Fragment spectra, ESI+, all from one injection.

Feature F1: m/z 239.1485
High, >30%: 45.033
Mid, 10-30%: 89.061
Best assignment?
[M+H]+ of C10H22O6; best candidate, uncertain: pentaethylene glycol, OCCOCCOCCOCCOCCO. Class: Organooxygen compounds. Estimated probability 0.66. Elutes at 66 s.
Assigned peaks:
  45.033 C2H5O+
Chance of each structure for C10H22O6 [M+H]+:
  0.66 pentaethylene glycol, OCCOCCOCCOCCOCCO
  0.34 not listed

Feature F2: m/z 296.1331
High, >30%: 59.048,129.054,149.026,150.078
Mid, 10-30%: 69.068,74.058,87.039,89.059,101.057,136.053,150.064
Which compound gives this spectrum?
Small ions: 89.059 C4H9O2+, 69.068 C5H9+, 59.048 C3H7O+. Possible markers: 89.059 (polyethylene glycol unit). No formula scored well. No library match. The spectrum may be mixed. Elutes at 67 s.

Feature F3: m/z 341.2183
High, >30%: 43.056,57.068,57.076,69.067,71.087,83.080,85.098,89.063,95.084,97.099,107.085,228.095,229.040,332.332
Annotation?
Best ion formula, uncertain: C16H29N4O4+. The call may need more than this one scan. Some main peaks are unassigned, so the spectrum may be mixed. Elutes at 68 s.

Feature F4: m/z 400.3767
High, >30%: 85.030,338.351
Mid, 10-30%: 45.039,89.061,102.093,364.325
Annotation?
Likely formula C24H49NO3 ([M+H]+, ion C24H50NO3+). This scan alone may not settle the call. Estimated probability 0.84. Elutes at 68 s.
Assigned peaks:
  102.093 C5H12NO+
Chance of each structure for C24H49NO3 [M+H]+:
  0.41 CCCCCCCCC=CCCCCCCCCN(CCO)CCOCCO
  0.59 not listed

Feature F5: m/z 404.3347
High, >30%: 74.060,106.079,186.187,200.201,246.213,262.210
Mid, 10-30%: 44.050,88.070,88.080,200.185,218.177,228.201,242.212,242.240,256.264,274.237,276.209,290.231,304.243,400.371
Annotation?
Small ions: 74.060 C3H8NO+, 44.050 C2H6N+. No formula scored well. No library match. Elutes at 68 s.

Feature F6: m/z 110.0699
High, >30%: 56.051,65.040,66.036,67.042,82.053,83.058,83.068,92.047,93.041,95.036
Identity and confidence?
The ion is C5H8N3+. This scan alone may not settle the call. Some main peaks are unassigned, so the spectrum may be mixed. Elutes at 68 s.

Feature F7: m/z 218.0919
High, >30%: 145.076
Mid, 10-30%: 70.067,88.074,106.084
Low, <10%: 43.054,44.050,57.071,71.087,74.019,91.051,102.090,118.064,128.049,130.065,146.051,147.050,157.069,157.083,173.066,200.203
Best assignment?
Best ion formula, uncertain: C11H12N3O2+. This scan alone may not settle the call. Estimated probability 0.80. The spectrum may be mixed. Elutes at 69 s.
Assigned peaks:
  145.076 C9H9N2+
  130.065 C9H8N+
  118.064 C8H8N+
  43.054 C3H7+

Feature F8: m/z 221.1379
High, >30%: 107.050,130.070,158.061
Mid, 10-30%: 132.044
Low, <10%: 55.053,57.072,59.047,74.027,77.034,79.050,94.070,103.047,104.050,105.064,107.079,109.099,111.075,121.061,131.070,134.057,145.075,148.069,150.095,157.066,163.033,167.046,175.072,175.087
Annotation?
The ion is C10H21O5+. Another ion of the same compound would help confirm this. Some main peaks are unassigned, so the spectrum may be mixed. Elutes at 69 s.

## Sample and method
Organism or sample type: Homo sapiens
Mass spectrometer: ABI Sciex 6600 TripleTOF
Genotype: wild type
Material: Cultured cells
Strain: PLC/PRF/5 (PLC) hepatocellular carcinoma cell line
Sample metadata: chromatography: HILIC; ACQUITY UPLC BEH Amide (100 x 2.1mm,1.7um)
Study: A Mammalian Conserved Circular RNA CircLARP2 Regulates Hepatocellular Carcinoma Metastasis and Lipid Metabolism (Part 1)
